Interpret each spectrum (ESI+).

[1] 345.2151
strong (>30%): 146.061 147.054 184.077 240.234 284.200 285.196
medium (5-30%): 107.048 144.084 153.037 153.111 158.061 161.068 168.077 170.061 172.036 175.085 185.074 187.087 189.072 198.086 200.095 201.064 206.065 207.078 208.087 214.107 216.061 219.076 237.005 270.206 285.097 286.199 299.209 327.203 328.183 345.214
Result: Mass differences fit C2H4O2 to 285.196. tR 436 s.

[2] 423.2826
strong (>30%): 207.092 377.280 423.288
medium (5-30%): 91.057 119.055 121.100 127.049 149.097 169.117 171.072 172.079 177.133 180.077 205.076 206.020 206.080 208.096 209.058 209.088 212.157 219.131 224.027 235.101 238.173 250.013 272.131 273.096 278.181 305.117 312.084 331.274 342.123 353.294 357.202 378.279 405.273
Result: Ion formula probably C23H39N2O5+. A better scan would help confirm this. tR 437 s.
Candidates for C23H38N2O5 [M+H]+, with the chance of each: 0.10 NMT1 inhibitor B13, CCCCCCCCCCCCCC(=O)NC(CO)C(O)c1ccc([N+](=O)[O-])cc1 | 0.03 CCC1CCCCCCOc2ccnc(c2)CC(O)(C(=O)O)C(N)COCCCC1 | 0.87 none of these

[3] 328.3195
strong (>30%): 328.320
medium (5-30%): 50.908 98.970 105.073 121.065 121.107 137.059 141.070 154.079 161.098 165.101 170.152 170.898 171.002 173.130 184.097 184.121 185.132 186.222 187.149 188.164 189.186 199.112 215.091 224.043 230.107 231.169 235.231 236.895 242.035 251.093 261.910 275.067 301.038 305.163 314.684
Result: Ion formula probably C20H42NO2+. tR 438 s.

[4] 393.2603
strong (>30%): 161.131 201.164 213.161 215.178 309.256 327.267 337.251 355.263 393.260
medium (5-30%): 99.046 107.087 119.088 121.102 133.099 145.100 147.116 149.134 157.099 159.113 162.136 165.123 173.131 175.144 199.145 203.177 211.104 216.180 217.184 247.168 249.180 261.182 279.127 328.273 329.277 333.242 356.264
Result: Ion formula probably C21H38NaO5+. tR 444 s.

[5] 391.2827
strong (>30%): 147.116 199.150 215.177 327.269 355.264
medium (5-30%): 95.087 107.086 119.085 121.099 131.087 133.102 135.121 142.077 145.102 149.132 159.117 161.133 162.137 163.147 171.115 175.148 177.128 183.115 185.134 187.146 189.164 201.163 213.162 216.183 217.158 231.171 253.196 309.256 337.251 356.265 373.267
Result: Composition C24H39O4+; not identified further. Class: Steroids and steroid derivatives. tR 446 s.

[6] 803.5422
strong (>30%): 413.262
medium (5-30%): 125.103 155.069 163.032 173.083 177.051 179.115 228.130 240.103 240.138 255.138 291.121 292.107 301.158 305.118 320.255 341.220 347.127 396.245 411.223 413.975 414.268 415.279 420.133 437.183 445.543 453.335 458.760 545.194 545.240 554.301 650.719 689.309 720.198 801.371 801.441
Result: Ion formula probably C48H76NaO8+. tR 455 s.

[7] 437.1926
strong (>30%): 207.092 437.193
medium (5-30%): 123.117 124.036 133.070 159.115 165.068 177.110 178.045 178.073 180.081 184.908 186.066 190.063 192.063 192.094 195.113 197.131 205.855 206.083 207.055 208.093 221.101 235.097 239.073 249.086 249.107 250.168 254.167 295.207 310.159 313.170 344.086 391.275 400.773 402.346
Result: Ion formula probably C24H30NaO6+. A better scan would help confirm this. tR 459 s.

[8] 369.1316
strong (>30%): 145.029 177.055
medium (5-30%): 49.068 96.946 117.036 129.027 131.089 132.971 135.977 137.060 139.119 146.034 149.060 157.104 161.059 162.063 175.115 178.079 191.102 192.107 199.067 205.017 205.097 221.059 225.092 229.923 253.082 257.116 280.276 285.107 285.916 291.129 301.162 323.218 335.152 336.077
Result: Ion C21H21O6+, likely [M+H]+ of C21H20O6; structure open. tR 463 s.
Candidates for C21H20O6 [M+H]+, with the chance of each: 0.08 COc1cc(C=CC(=O)CC(=O)C=Cc2cccc(O)c2OC)ccc1O | 0.05 COc1cc(C=CC(=O)CC(=O)C=Cc2cc(O)ccc2OC)ccc1O | 0.04 COc1ccc(C=CC(=O)CC(=O)C=Cc2ccc(O)c(OC)c2)cc1O | 0.04 COc1ccc(C=CC(=O)CC(=O)C=Cc2cccc(O)c2OC)cc1O | 0.03 COc1cc(C=CC(=O)CC(=O)C=Cc2ccc(O)c(CO)c2)ccc1O | 0.76 none of these

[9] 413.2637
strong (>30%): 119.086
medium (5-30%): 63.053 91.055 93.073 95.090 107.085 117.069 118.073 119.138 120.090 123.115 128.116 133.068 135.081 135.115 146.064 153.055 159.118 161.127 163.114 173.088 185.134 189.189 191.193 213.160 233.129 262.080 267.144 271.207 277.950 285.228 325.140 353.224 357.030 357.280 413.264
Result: Ion formula probably C24H38NaO4+. A better scan would help confirm this. tR 466 s.

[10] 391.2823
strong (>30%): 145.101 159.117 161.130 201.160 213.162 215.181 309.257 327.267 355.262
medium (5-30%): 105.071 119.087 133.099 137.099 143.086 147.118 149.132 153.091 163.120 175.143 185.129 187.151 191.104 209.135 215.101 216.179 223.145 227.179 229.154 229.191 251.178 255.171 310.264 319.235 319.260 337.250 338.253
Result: Main product ions: 355.262 C24H35O2+, 309.257 C23H33+, 215.181 C16H23+, 145.101 C11H13+. Composition C24H39O4+; not identified further. tR 467 s.

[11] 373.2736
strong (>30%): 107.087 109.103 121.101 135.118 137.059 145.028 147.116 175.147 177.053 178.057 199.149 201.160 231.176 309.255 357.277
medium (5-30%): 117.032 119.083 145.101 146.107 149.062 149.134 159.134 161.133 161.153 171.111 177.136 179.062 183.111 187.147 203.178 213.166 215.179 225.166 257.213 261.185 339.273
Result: Ion formula probably C24H37O3+. tR 473 s.

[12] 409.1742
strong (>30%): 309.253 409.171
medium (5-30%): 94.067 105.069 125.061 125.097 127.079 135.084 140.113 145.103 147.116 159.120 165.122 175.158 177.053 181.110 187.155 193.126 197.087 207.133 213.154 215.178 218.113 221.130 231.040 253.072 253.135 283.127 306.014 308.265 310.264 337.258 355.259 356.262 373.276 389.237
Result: Ion formula probably C21H26N2NaO5+. Another ion of the same compound would help confirm this. tR 475 s.

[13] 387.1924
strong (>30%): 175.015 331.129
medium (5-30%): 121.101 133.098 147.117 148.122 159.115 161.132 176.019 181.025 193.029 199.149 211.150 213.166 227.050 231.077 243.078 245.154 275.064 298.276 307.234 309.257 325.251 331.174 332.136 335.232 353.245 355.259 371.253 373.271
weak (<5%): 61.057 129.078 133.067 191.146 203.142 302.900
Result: Ion formula probably C21H27N2O5+. A better scan would help confirm this. tR 476 s.

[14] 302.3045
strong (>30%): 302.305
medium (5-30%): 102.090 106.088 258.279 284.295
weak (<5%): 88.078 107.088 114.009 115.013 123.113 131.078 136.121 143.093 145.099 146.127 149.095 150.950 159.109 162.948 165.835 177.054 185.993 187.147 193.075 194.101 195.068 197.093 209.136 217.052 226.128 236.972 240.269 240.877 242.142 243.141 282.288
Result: Composition C18H40NO2+; not identified further. tR 479 s.

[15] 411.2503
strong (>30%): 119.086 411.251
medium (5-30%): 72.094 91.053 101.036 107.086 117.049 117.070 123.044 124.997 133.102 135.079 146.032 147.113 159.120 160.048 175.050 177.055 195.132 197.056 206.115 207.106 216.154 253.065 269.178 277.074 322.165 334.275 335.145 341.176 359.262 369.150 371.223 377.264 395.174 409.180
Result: Ion C24H36NaO4+, likely [M+Na]+ of C24H36O4; structure open. Class: Steroids and steroid derivatives. Another ion of the same compound would help confirm this. tR 482 s.

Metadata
Source: Homo sapiens
Acquired on: maXis
Study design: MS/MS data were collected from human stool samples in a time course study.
Material: stool
Method: maXis instrument, MS/MS
Study: Human Stool Study from Human Stool
Accession: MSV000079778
